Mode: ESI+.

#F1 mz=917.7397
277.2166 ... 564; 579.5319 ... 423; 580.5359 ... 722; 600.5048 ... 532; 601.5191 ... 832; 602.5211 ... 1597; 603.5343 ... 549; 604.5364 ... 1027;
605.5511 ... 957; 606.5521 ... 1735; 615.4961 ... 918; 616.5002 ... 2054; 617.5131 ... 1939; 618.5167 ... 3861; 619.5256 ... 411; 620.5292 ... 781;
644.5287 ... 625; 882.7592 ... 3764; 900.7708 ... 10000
Tentative composition C59H98NO6+. What was isolated is the M+1 isotope of that ion. Elutes at 9.7 min.

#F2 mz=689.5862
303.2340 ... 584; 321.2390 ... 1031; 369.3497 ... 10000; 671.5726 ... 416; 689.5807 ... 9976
Candidate ion formulas, none certain: C42H77N2O5+, score 0.08. Elutes at 9.8 min.

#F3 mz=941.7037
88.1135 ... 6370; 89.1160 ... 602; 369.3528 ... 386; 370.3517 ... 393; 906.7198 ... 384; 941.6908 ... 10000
Tentative composition C59H98KO6+. Another ion of the same compound would help confirm this. Elutes at 10.1 min.

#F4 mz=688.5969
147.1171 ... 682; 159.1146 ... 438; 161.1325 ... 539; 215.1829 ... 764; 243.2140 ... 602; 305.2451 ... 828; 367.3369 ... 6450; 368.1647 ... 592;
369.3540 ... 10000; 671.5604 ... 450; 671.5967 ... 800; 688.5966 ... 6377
Candidate ion formulas, none certain: C42H78N3O4+, score 0.19. By mass alone: 161.1325 C12H17+, 147.1171 C11H15+. Elutes at 10.3 min.

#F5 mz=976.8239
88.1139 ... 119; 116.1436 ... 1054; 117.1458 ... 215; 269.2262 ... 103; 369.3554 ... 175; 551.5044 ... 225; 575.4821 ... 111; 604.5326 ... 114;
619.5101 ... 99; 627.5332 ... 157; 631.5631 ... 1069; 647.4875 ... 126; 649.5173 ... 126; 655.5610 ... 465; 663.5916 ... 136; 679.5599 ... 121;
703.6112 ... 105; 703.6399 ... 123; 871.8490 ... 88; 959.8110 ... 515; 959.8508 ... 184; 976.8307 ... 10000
Ion formula C63H110NO6+; adduct and structure open. Likely class: Glycerolipids. This scan alone may not settle the call. Estimated probability 0.94. Elutes at 10.6 min.

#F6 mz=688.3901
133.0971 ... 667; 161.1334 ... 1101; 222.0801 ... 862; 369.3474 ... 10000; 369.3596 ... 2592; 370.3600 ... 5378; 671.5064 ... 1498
By mass alone: 161.1334 C12H17+, 133.0971 C5H13N2O2+. Elutes at 10.6 min.

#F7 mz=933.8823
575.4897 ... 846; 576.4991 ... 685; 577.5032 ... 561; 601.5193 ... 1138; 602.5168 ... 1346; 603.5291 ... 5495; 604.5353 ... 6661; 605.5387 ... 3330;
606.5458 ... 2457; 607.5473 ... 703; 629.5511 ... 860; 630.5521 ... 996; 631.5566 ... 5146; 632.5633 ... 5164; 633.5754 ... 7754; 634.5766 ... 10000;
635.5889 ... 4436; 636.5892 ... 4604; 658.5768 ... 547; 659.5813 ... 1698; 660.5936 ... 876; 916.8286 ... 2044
Tentative composition C60H117O6+. Another ion of the same compound would help confirm this. Elutes at 10.9 min.

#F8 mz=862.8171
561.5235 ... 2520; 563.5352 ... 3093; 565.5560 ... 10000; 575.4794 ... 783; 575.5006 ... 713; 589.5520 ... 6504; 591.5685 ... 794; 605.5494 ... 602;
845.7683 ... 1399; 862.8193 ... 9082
Tentative composition C55H108NO5+. Another ion of the same compound would help confirm this. Estimated probability 0.55. Elutes at 11.1 min.

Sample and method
Organism: Rattus norvegicus
Study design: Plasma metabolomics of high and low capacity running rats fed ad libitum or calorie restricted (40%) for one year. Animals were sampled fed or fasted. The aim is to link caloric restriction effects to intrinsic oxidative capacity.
Feeding state: Fed
Treatment: ad libitum feeding
Material: plasma
Genotype: high capacity runner
Method: reversed phase LC-QTOF
Time: 52 weeks of diet
Dataset: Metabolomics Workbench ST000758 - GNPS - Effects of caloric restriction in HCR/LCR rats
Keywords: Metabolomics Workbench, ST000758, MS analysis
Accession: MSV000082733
